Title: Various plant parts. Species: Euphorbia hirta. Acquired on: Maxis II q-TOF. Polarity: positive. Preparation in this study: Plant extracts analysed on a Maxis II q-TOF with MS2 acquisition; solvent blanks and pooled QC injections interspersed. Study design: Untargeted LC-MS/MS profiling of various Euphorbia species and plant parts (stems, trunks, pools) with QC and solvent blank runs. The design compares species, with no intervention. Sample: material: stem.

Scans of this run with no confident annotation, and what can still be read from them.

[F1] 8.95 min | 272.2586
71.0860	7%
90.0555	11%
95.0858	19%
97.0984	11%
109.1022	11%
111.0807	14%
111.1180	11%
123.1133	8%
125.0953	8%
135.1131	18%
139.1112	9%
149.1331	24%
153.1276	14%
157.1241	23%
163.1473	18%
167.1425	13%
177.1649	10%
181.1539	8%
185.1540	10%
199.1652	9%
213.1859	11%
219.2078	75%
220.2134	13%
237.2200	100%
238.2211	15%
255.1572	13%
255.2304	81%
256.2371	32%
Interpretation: Composition C16H34NO2+; not identified further. A better scan would help confirm this. Confidence 0.98.
Peak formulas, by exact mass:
- m/z 255.2304 C16H31O2+ (loss of NH3)
- m/z 237.2200 C16H29O+ (loss of H2O + NH3)
- m/z 185.1540 C11H21O2+ (loss of C5H13N)
- m/z 139.1112 C9H15O+ (loss of C7H19NO)
- m/z 125.0953 C8H13O+ (loss of C8H21NO)
- m/z 111.0807 C7H11O+ (loss of C9H23NO)
- m/z 95.0858 C7H11+ (loss of C9H23NO2)
- m/z 71.0860 C5H11+

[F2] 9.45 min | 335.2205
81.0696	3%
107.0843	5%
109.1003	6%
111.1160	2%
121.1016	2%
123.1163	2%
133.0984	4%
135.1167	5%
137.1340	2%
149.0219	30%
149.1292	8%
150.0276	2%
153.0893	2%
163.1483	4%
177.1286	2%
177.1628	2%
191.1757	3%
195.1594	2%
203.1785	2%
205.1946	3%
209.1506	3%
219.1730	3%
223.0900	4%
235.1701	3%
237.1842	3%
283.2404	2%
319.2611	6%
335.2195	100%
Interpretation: Composition C18H32NaO4+; not identified further. This ion alone may not settle the call.

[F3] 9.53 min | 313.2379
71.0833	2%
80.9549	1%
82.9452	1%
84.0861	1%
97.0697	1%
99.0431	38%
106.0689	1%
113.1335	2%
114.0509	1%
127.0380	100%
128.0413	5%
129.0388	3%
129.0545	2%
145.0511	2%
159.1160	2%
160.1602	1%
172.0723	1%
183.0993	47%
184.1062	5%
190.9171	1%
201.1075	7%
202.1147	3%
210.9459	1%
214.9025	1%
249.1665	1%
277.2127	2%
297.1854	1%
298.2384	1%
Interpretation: Likely formula C18H32O4 ([M+H]+, ion C18H33O4+). A better scan would help confirm this. Confidence 0.89.
Peak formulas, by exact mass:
- m/z 127.0380 C6H7O3+ (loss of C12H26O)
- m/z 99.0431 C5H7O2+

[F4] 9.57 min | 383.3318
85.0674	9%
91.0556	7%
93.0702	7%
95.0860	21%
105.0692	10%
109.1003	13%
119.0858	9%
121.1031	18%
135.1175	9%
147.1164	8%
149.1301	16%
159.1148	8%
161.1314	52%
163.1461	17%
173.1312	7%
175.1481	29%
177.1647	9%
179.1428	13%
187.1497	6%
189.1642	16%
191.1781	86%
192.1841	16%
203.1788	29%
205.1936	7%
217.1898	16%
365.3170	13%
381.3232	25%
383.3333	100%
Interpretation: Ranked ion formulas (unconfirmed): C27H43O+ 0.73. If C27H43O+: fragment formulas: 365.3170 C27H41+, 205.1936 C15H25+, 203.1788 C15H23+, 191.1781 C14H23+, 189.1642 C14H21+, 179.1428 C12H19O+, 175.1481 C13H19+, 173.1312 C13H17+, 161.1314 C12H17+, 147.1164 C11H15+, 135.1175 C10H15+, 119.0858 C9H11+, 109.1003 C8H13+, 105.0692 C8H9+, 95.0860 C7H11+, 93.0702 C7H9+. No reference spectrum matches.

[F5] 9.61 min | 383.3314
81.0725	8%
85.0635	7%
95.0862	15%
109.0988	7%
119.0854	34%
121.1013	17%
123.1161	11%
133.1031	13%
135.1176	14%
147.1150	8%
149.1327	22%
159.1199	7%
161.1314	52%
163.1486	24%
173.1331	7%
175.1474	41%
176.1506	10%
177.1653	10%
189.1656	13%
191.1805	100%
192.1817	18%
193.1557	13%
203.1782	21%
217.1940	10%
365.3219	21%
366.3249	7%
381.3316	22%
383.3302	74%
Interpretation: Composition C27H43O+; not identified further. Confidence 0.99.
Peak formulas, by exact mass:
- m/z 383.3302 precursor
- m/z 365.3219 C27H41+ (loss of H2O)
- m/z 217.1940 C16H25+ (loss of C11H18O)
- m/z 203.1782 C15H23+ (loss of C12H20O)
- m/z 175.1474 C13H19+
- m/z 173.1331 C13H17+
- m/z 163.1486 C12H19+
- m/z 161.1314 C12H17+
- m/z 135.1176 C10H15+
- m/z 123.1161 C9H15+
- m/z 121.1013 C9H13+
- m/z 119.0854 C9H11+
- m/z 95.0862 C7H11+
- m/z 85.0635 C5H9O+

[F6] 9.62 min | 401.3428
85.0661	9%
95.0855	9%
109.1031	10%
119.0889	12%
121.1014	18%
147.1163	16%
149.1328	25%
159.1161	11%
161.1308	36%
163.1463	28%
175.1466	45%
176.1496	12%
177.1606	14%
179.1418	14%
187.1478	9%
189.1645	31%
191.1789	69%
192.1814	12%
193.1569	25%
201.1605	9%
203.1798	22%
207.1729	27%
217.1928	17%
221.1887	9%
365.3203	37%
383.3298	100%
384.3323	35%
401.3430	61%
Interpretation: Likely formula C27H44O2 ([M+H]+, ion C27H45O2+). Confidence 0.80.
Peak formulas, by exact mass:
- m/z 383.3298 C27H43O+ (loss of H2O)
- m/z 365.3203 C27H41+ (loss of 2 H2O)
- m/z 221.1887 C15H25O+ (loss of C12H20O)
- m/z 217.1928 C16H25+ (loss of C11H20O2)
- m/z 207.1729 C14H23O+ (loss of C13H22O)
- m/z 203.1798 C15H23+ (loss of C12H22O2)
- m/z 193.1569 C13H21O+
- m/z 191.1789 C14H23+
- m/z 189.1645 C14H21+
- m/z 187.1478 C14H19+
- m/z 179.1418 C12H19O+
- m/z 175.1466 C13H19+
- m/z 161.1308 C12H17+
- m/z 159.1161 C12H15+
- m/z 147.1163 C11H15+
- m/z 121.1014 C9H13+
- m/z 95.0855 C7H11+
Ranked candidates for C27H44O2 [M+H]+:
- CC1(C)C(O)CCC2(C)C1CCC1(C)C2CCC2C1(C)CCC1(C)CCC3OC321 10%
- CC12CCC(=O)C1C1CCC3C4(C)CCC(O)C(C)(C)C4CCC3(C)C1(C)CC2 9%
- something else 81%

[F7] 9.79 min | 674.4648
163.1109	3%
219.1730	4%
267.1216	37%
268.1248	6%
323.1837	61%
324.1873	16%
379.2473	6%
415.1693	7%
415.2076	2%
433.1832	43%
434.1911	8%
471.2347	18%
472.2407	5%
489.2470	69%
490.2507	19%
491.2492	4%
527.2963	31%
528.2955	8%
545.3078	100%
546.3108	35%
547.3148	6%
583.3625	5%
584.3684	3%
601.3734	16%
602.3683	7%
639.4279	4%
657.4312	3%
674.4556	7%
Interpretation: [M+NH4]+ of C39H60O8; a weak lead is CC(C)(C)c1cc(CCC(=O)OCC(CO)(CO)COC(=O)CCc2cc(C(C)(C)C)c(O)c(C(C)(C)C)c2)cc(C(C)(C)C)c1O or something close to it. Likely class: Benzene and substituted derivatives. Confidence 0.52.
Peak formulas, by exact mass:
- m/z 674.4556 precursor
- m/z 602.3683 C34H52NO8+ (loss of C5H12)
- m/z 601.3734 C35H53O8+ (loss of C4H11N)
- m/z 545.3078 C31H45O8+ (loss of C8H19N)
- m/z 489.2470 C27H37O8+ (loss of C12H27N)
- m/z 433.1832 C23H29O8+
- m/z 379.2473 C22H35O5+
- m/z 323.1837 C18H27O5+
- m/z 267.1216 C14H19O5+
Ranked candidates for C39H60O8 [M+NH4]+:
- CC(C)(C)c1cc(CCC(=O)OCC(CO)(CO)COC(=O)CCc2cc(C(C)(C)C)c(O)c(C(C)(C)C)c2)cc(C(C)(C)C)c1O 43%
- something else 57%

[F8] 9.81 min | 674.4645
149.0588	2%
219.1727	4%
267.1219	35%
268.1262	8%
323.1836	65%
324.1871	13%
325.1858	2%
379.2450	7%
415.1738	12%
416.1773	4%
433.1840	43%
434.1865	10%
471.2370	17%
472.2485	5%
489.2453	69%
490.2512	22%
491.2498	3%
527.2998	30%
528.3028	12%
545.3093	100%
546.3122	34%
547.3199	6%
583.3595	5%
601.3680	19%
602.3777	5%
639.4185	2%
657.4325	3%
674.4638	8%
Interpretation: [M+NH4]+ of C39H60O8; a weak lead is CC(C)(C)c1cc(CCC(=O)OCC(CO)(CO)COC(=O)CCc2cc(C(C)(C)C)c(O)c(C(C)(C)C)c2)cc(C(C)(C)C)c1O or something close to it. Likely class: Benzene and substituted derivatives. Confidence 0.52.
Peak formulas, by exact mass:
- m/z 674.4638 precursor
- m/z 601.3680 C35H53O8+ (loss of C4H11N)
- m/z 545.3093 C31H45O8+ (loss of C8H19N)
- m/z 489.2453 C27H37O8+ (loss of C12H27N)
- m/z 433.1840 C23H29O8+
- m/z 379.2450 C22H35O5+
- m/z 323.1836 C18H27O5+
- m/z 267.1219 C14H19O5+
Ranked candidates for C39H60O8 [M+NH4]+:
- CC(C)(C)c1cc(CCC(=O)OCC(CO)(CO)COC(=O)CCc2cc(C(C)(C)C)c(O)c(C(C)(C)C)c2)cc(C(C)(C)C)c1O 43%
- something else 57%

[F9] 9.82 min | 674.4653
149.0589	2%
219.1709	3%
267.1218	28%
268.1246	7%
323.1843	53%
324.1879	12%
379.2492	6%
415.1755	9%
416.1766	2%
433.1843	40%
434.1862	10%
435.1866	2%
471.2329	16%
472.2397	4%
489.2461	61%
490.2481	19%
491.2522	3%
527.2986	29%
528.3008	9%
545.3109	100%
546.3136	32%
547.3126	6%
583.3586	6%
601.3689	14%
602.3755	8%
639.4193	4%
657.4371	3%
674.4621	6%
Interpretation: [M+NH4]+ of C39H60O8; a weak lead is CC(C)(C)c1cc(CCC(=O)OCC(CO)(CO)COC(=O)CCc2cc(C(C)(C)C)c(O)c(C(C)(C)C)c2)cc(C(C)(C)C)c1O or something close to it. Likely class: Benzene and substituted derivatives. Confidence 0.52.
Peak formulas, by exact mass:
- m/z 674.4621 precursor
- m/z 601.3689 C35H53O8+ (loss of C4H11N)
- m/z 545.3109 C31H45O8+ (loss of C8H19N)
- m/z 489.2461 C27H37O8+ (loss of C12H27N)
- m/z 433.1843 C23H29O8+
- m/z 323.1843 C18H27O5+
- m/z 267.1218 C14H19O5+
Ranked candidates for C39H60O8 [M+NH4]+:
- CC(C)(C)c1cc(CCC(=O)OCC(CO)(CO)COC(=O)CCc2cc(C(C)(C)C)c(O)c(C(C)(C)C)c2)cc(C(C)(C)C)c1O 43%
- something else 57%

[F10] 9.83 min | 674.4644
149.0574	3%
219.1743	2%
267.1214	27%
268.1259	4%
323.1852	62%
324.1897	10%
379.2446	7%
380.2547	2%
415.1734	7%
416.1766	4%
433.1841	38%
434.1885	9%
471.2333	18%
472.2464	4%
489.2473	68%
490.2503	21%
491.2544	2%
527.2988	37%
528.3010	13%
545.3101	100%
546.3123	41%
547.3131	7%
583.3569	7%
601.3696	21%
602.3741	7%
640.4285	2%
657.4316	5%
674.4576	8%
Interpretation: [M+NH4]+ of C39H60O8; a weak lead is CC(C)(C)c1cc(CCC(=O)OCC(CO)(CO)COC(=O)CCc2cc(C(C)(C)C)c(O)c(C(C)(C)C)c2)cc(C(C)(C)C)c1O or something close to it. Likely class: Benzene and substituted derivatives. Confidence 0.52.
Peak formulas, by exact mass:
- m/z 674.4576 precursor
- m/z 657.4316 C39H61O8+ (loss of NH3)
- m/z 601.3696 C35H53O8+ (loss of C4H11N)
- m/z 545.3101 C31H45O8+ (loss of C8H19N)
- m/z 489.2473 C27H37O8+ (loss of C12H27N)
- m/z 433.1841 C23H29O8+
- m/z 379.2446 C22H35O5+
- m/z 323.1852 C18H27O5+
- m/z 267.1214 C14H19O5+
Ranked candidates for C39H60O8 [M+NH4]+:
- CC(C)(C)c1cc(CCC(=O)OCC(CO)(CO)COC(=O)CCc2cc(C(C)(C)C)c(O)c(C(C)(C)C)c2)cc(C(C)(C)C)c1O 43%
- something else 57%

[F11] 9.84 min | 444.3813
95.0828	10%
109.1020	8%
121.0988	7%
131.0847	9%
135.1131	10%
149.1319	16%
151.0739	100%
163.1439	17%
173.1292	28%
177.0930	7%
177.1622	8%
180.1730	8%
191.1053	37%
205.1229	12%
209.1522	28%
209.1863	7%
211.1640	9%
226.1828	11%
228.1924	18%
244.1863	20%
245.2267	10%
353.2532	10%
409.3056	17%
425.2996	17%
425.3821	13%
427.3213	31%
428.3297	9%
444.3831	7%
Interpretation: Tentative composition C29H50NO2+. A better scan would help confirm this. Confidence 0.66.
Peak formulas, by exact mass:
- m/z 444.3831 precursor
- m/z 245.2267 C18H29+ (loss of C11H21NO2)
- m/z 209.1522 C13H21O2+
- m/z 205.1229 C13H17O2+
- m/z 191.1053 C12H15O2+
- m/z 180.1730 C12H22N+
- m/z 177.1622 C13H21+
- m/z 151.0739 C9H11O2+
- m/z 131.0847 C10H11+
- m/z 109.1020 C8H13+

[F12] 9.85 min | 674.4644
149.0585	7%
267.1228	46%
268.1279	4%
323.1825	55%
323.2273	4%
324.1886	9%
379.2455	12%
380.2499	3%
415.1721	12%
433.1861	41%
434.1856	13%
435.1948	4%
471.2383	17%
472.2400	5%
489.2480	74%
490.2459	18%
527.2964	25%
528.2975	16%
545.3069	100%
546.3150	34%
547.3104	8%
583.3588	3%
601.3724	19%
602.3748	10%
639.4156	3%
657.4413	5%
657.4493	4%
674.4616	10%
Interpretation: [M+NH4]+ of C39H60O8; a weak lead is CC(C)(C)c1cc(CCC(=O)OCC(CO)(CO)COC(=O)CCc2cc(C(C)(C)C)c(O)c(C(C)(C)C)c2)cc(C(C)(C)C)c1O or something close to it. Likely class: Benzene and substituted derivatives. Confidence 0.52.
Peak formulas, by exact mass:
- m/z 674.4616 precursor
- m/z 601.3724 C35H53O8+ (loss of C4H11N)
- m/z 546.3150 C31H46O8+•
- m/z 545.3069 C31H45O8+ (loss of C8H19N)
- m/z 489.2480 C27H37O8+ (loss of C12H27N)
- m/z 433.1861 C23H29O8+
- m/z 379.2455 C22H35O5+
- m/z 323.1825 C18H27O5+
- m/z 267.1228 C14H19O5+
- m/z 149.0585 C9H9O2+
Ranked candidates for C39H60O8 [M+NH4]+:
- CC(C)(C)c1cc(CCC(=O)OCC(CO)(CO)COC(=O)CCc2cc(C(C)(C)C)c(O)c(C(C)(C)C)c2)cc(C(C)(C)C)c1O 43%
- something else 57%

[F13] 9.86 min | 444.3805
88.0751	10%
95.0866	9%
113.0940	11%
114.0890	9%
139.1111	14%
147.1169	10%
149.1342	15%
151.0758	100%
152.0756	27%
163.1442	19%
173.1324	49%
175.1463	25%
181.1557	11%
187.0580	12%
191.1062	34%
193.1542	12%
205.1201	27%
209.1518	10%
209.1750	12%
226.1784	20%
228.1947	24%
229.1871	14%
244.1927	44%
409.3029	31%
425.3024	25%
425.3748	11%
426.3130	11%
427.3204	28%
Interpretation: Low-mass fragments fit 173.1324 C13H17+, 147.1169 C11H15+, 88.0751 C4H10NO+. Ranked ion formulas (unconfirmed): C24H50N3O4+ 0.13. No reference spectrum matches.

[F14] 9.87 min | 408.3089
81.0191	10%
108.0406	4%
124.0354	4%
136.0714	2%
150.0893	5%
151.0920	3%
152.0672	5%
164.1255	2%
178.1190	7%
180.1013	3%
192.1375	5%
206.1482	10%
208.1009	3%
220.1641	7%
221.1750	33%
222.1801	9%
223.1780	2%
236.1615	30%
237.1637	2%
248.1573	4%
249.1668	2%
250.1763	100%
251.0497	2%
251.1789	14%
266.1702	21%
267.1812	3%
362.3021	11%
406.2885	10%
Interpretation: Tentative composition C22H43NNaO4+. This ion alone may not settle the call. Confidence 0.77.
Peak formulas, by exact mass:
- m/z 362.3021 C21H41NNaO2+ (loss of CH2O2)
- m/z 266.1702 C13H25NNaO3+ (loss of C9H18O)
- m/z 250.1763 C13H25NNaO2+ (loss of C9H18O2)
- m/z 236.1615 C12H23NNaO2+ (loss of C10H20O2)
- m/z 221.1750 C11H25O4+ (loss of C11H18NNa)
- m/z 192.1375 C12H18NO+
- m/z 178.1190 C9H17NNaO+
- m/z 152.0672 C6H11NNaO2+
- m/z 150.0893 C7H13NNaO+
- m/z 108.0406 C4H7NNaO+
- m/z 81.0191 CH5O4+

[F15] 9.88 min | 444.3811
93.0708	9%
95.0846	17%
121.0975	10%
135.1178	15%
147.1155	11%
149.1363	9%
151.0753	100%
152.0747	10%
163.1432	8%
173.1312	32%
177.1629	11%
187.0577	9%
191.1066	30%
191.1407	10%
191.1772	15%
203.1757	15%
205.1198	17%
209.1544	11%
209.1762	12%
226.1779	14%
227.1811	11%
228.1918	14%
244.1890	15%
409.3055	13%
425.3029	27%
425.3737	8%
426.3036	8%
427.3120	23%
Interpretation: Tentative composition C29H50NO2+. A better scan would help confirm this. Confidence 0.51.
Peak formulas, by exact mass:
- m/z 226.1779 C13H24NO2+
- m/z 209.1544 C13H21O2+
- m/z 191.1066 C12H15O2+
- m/z 177.1629 C13H21+
- m/z 173.1312 C13H17+
- m/z 151.0753 C9H11O2+
- m/z 147.1155 C11H15+
- m/z 95.0846 C7H11+
- m/z 93.0708 C7H9+

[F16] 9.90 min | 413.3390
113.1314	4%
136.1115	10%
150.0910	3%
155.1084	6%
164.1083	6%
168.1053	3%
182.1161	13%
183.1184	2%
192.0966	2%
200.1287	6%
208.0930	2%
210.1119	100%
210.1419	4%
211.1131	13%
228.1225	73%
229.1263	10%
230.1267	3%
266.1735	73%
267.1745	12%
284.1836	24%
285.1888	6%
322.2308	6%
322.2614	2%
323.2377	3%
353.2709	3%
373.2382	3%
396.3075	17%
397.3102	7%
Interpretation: Likely formula C23H41NO4 ([M+NH4]+, ion C23H45N2O4+). Confidence 0.81.
Peak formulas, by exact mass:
- m/z 396.3075 C23H42NO4+ (loss of NH3)
- m/z 284.1836 C15H26NO4+ (loss of C8H19N)
- m/z 228.1225 C11H18NO4+ (loss of C12H27N)
- m/z 210.1119 C11H16NO3+
- m/z 200.1287 C10H18NO3+
- m/z 182.1161 C10H16NO2+
- m/z 136.1115 C9H14N+
- m/z 113.1314 C8H17+

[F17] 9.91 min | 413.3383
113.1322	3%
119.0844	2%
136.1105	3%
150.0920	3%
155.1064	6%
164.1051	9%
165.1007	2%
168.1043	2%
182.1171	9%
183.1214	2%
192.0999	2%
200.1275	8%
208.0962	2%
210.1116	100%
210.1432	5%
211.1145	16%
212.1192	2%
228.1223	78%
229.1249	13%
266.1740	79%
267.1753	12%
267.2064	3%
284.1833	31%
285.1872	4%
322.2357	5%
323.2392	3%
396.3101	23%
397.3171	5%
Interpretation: Likely formula C23H41NO4 ([M+NH4]+, ion C23H45N2O4+). Confidence 0.81.
Peak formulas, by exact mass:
- m/z 396.3101 C23H42NO4+ (loss of NH3)
- m/z 284.1833 C15H26NO4+ (loss of C8H19N)
- m/z 228.1223 C11H18NO4+ (loss of C12H27N)
- m/z 210.1116 C11H16NO3+
- m/z 200.1275 C10H18NO3+
- m/z 182.1171 C10H16NO2+
- m/z 155.1064 C9H15O2+

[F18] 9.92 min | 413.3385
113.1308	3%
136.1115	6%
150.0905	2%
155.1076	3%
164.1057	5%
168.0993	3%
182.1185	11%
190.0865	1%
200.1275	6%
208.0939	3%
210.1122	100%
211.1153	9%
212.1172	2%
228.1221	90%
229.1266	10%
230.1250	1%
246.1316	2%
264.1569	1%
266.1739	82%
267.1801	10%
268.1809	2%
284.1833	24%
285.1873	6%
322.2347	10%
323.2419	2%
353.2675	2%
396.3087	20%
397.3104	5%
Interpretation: Likely formula C23H41NO4 ([M+NH4]+, ion C23H45N2O4+). Confidence 0.81.
Peak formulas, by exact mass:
- m/z 396.3087 C23H42NO4+ (loss of NH3)
- m/z 284.1833 C15H26NO4+ (loss of C8H19N)
- m/z 228.1221 C11H18NO4+ (loss of C12H27N)
- m/z 210.1122 C11H16NO3+
- m/z 200.1275 C10H18NO3+
- m/z 164.1057 C10H14NO+
- m/z 136.1115 C9H14N+

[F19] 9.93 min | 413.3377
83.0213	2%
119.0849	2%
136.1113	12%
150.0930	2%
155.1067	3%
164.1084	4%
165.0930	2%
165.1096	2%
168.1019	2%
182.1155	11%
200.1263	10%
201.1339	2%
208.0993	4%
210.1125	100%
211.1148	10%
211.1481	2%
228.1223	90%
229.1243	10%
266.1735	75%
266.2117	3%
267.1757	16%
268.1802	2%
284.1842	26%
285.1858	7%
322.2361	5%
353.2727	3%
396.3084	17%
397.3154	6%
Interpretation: Likely formula C23H41NO4 ([M+NH4]+, ion C23H45N2O4+). Confidence 0.81.
Peak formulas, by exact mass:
- m/z 396.3084 C23H42NO4+ (loss of NH3)
- m/z 284.1842 C15H26NO4+ (loss of C8H19N)
- m/z 228.1223 C11H18NO4+ (loss of C12H27N)
- m/z 210.1125 C11H16NO3+
- m/z 200.1263 C10H18NO3+
- m/z 136.1113 C9H14N+
